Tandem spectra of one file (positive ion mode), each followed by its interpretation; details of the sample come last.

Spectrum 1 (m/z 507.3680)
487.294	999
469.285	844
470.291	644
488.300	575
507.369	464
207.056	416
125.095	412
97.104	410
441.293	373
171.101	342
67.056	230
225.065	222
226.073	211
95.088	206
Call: Ion formula probably C30H51O6+. Another ion of the same compound would help confirm this. Some main peaks are unassigned, so the spectrum may be mixed. Retention 8.8 min.

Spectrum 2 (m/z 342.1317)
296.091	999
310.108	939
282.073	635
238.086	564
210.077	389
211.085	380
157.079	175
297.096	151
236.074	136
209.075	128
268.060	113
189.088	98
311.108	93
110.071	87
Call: Ion formula probably C19H20NO5+. (p = 0.84). Retention 2.9 min.
Peak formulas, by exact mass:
- 210.077 C10H12NO4+
- 238.086 C15H12NO2+
- 268.060 C15H10NO4+ (C4H10O lost)
- 296.091 C17H14NO4+ (C2H6O lost)
- 310.108 C18H16NO4+ (CH4O lost)
Possible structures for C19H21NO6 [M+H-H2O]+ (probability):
- Oxodipine, CCOC(=O)C1=C(C)NC(C)=C(C(=O)OC)C1c1cccc2c1OCO2, p=30%
- none of these, p=70%

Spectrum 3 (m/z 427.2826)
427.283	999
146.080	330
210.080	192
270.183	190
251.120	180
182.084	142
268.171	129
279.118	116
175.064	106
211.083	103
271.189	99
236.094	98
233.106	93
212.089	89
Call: No confident formula. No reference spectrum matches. Retention 8.3 min.

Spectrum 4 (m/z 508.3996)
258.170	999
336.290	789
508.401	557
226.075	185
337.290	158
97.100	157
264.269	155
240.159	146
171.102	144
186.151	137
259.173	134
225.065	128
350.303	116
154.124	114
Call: Small ions: 171.102 C9H15O3+, 97.100 C7H13+. No confident formula. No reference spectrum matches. Retention 8.8 min.

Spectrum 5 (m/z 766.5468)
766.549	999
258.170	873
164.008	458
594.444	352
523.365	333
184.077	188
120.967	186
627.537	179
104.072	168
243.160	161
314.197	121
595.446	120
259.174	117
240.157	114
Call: No confident formula. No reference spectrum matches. Retention 9.3 min.

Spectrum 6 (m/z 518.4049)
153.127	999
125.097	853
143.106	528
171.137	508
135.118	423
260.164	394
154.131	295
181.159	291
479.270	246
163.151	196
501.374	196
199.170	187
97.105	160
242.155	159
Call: Ion formula probably C28H56NO7+. (p = 0.88). Retention 9.3 min.
Peak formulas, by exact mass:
- 125.097 C8H13O+
- 143.106 C8H15O2+
- 153.127 C10H17O+
- 171.137 C10H19O2+
- 181.159 C12H21O+
- 199.170 C12H23O2+
- 242.155 C16H20NO+
- 260.164 C16H22NO2+

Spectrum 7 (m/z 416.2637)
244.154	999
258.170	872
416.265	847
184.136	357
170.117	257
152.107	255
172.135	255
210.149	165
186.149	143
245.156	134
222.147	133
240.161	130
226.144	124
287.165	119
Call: No confident formula. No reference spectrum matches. Retention 4.5 min.

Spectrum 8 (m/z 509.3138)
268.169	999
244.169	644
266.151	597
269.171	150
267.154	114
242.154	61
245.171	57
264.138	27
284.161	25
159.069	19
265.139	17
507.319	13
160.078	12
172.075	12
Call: Ion formula probably C32H42N2NaO2+. (p = 0.77). Retention 5.3 min.
Peak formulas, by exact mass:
- 242.154 C16H20NO+
- 244.169 C16H22NO+
- 266.151 C16H21NNaO+
- 268.169 C18H22NO+

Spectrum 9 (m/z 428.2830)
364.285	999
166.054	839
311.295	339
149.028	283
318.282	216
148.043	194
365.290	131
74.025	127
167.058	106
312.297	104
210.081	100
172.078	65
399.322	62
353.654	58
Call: Ion C23H42NO4S+, likely [M+H]+ of C23H41NO4S; structure open. (p = 0.77). Retention 6.9 min.
Peak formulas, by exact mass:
- 148.043 C5H10NO2S+
- 149.028 C8H7NS+•
- 166.054 C5H12NO3S+
- 172.078 C8H14NOS+
- 311.295 C20H39O2+
- 364.285 C22H38NO3+ (CH4OS lost)

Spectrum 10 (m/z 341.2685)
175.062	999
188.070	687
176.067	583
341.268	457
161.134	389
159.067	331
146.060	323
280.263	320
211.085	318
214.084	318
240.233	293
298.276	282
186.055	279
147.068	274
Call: No confident formula. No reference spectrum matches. Retention 7.8 min.

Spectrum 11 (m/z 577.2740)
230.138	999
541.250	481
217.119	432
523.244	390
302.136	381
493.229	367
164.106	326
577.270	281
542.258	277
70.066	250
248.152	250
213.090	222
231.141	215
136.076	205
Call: Mass differences fit 3 H2O to 523.244. Small ions: 136.076 C8H10NO+. Possible markers: 136.076 (tyrosine immonium). No confident formula. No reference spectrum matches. Retention 2.2 min.

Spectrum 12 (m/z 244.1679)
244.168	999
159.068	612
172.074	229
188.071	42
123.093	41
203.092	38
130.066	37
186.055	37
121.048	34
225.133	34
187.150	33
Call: [M+H]+ of C16H21NO; a weak lead is HHQ, CCCCCCCc1cc(=O)c2ccccc2[nH]1 or something close to it. A better scan would help confirm this. (p = 0.63). Retention 10.1 min.
Peak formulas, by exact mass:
- 130.066 C9H8N+
- 159.068 C10H9NO+•
- 244.168 C16H22NO+ precursor
Possible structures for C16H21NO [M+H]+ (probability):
- HHQ, CCCCCCCc1cc(=O)c2ccccc2[nH]1, p=33%
- 2-(5-methylhexyl)-1H-quinolin-4-one, CC(C)CCCCc1cc(=O)c2ccccc2[nH]1, p=5%
- none of these, p=62%

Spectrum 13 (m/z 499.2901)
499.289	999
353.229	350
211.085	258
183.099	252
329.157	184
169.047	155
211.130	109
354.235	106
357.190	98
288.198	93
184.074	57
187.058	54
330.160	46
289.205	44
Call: No confident formula. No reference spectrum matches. Retention 6.5 min.

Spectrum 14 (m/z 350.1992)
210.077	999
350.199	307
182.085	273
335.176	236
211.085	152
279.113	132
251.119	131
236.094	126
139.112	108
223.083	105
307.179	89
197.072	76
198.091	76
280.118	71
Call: Small ions: 139.112 C9H15O+. No confident formula. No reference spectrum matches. Retention 7.6 min.

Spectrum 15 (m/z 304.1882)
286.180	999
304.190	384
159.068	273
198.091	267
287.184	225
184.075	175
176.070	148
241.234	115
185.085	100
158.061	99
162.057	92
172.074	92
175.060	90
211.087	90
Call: Ion formula probably C18H26NO3+. A better scan would help confirm this. (p = 0.73). Retention 5.2 min.
Peak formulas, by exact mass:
- 159.068 C10H9NO+•
- 176.070 C10H10NO2+
- 286.180 C18H24NO2+ (H2O lost)
- 304.190 C18H26NO3+ precursor

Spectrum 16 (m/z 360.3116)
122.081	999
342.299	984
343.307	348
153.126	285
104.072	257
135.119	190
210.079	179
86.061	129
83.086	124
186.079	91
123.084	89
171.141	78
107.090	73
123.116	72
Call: Ion formula probably C20H42NO4+. (p = 0.60). Retention 7.6 min.
Peak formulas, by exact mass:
- 83.086 C6H11+
- 122.081 C4H12NO3+
- 123.116 C9H15+
- 153.126 C10H17O+
- 342.299 C20H40NO3+ (H2O lost)

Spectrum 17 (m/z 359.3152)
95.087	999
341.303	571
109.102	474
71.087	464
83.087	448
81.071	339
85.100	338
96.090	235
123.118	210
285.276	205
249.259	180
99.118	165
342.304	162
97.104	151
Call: Ion formula C21H43O4+; adduct and structure open. A better scan would help confirm this. Retention 9.2 min.

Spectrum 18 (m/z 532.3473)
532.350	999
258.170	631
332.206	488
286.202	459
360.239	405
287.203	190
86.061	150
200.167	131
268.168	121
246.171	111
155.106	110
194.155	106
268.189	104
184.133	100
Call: Ion formula probably C27H50NO9+. (p = 0.56). Retention 5.2 min.
Peak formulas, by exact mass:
- 86.061 C4H8NO+
- 155.106 C9H15O2+
- 184.133 C10H18NO2+
- 258.170 C13H24NO4+
- 268.168 C18H22NO+
- 268.189 C15H26NO3+
- 286.202 C15H28NO4+
- 332.206 C16H30NO6+
- 360.239 C18H34NO6+
- 532.350 C27H50NO9+ precursor
Possible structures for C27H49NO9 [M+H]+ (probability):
- CC(C)COC1CCCC(N(C(=O)OC(C)(C)C)C(=O)OC(C)(C)C)C(=O)OC(C)C1OCCC(C)O, p=15%
- CCCCOC1CCOCC(N(C(=O)OC(C)(C)C)C(=O)OC(C)(C)C)C(=O)OC(C)C1OCC(C)C, p=7%
- CCC(C)(C)OC1COCC(N(C(=O)OC(C)(C)C)C(=O)OC(C)(C)C)C(=O)OC(C)C1OCC(C)C, p=5%
- none of these, p=73%

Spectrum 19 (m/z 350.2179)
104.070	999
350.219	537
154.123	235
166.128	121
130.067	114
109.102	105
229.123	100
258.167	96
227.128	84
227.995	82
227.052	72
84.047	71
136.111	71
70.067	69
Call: Small ions: 154.123 C9H16NO+, 104.070 C4H10NO2+. No confident formula. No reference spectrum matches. Retention 2.6 min.

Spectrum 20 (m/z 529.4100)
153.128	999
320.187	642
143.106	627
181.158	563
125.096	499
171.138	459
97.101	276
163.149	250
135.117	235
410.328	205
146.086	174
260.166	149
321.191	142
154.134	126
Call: Small ions: 163.149 C12H19+, 135.117 C10H15+, 125.096 C8H13O+, 97.101 C7H13+. No confident formula. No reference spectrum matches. Retention 9.9 min.

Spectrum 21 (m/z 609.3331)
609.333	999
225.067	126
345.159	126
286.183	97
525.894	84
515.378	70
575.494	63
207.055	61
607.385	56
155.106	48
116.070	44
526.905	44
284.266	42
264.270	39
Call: Small ions: 116.070 C5H10NO2+. No confident formula. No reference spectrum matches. Retention 8.6 min.

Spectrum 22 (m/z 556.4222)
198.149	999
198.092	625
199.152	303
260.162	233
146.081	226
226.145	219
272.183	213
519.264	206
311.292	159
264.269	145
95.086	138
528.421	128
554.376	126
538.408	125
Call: Small ions: 146.081 C6H12NO3+, 95.086 C7H11+. No confident formula. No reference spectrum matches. Retention 9.4 min.

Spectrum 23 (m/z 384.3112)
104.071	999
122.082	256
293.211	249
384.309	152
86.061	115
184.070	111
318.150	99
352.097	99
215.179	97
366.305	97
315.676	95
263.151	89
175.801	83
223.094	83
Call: Ion formula probably C22H42NO4+. (p = 0.54). Retention 6.0 min.
Peak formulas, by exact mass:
- 86.061 C4H8NO+
- 104.071 C4H10NO2+
- 384.309 C22H42NO4+ precursor

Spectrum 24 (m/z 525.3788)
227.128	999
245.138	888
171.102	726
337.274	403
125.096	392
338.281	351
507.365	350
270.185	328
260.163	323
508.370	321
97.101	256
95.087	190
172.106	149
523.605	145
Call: Ion formula probably C30H53O7+. Retention 8.8 min.
Peak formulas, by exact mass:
- 97.101 C7H13+
- 125.096 C8H13O+
- 171.102 C9H15O3+
- 227.128 C12H19O4+
- 245.138 C12H21O5+
- 337.274 C21H37O3+
- 507.365 C30H51O6+ (H2O lost)

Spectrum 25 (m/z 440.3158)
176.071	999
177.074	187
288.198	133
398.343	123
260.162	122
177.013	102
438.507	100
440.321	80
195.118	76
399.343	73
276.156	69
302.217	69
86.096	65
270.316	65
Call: Ion formula probably C28H42NO3+. (p = 0.56). Retention 9.8 min.
Peak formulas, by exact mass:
- 86.096 C5H12N+
- 176.071 C10H10NO2+
- 195.118 C15H15+
- 440.321 C28H42NO3+ precursor

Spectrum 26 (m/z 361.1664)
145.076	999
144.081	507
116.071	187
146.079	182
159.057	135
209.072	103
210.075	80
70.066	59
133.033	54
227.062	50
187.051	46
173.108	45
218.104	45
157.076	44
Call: Small ions: 145.076 C9H9N2+, 144.081 C10H10N+, 116.071 C5H10NO2+, 70.066 C4H8N+. Formula candidates: C20H26ClN2O2+, score 0.17. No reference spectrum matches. Retention 3.3 min.

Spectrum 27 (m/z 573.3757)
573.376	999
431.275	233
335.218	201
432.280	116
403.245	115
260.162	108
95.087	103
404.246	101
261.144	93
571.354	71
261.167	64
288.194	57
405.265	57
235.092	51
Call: No confident formula. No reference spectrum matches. Retention 9.4 min.

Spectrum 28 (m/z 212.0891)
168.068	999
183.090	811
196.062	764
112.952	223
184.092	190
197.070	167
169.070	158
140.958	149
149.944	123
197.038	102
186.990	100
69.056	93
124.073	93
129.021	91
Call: [M+H]+ of C13H10N2O, probably Pyocyanin, C[n+]1c2ccccc2nc2c([O-])cccc21. What was isolated is the M+1 isotope of that ion. (p = 0.71). Retention 0.7 min.

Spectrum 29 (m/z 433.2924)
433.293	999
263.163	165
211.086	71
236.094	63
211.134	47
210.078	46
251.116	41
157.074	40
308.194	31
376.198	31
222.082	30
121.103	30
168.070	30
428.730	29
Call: No confident formula. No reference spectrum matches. Retention 8.5 min.

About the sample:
Organism or sample type: Pseudomonas aeruginosa
Acquired on: impact
Strain: PAO1
Setting: static 24-well plate, 37 C
Medium: Romling artificial sputum medium
Time: 72 h
Porcine gastric mucin % w/v: 0.5
Dataset: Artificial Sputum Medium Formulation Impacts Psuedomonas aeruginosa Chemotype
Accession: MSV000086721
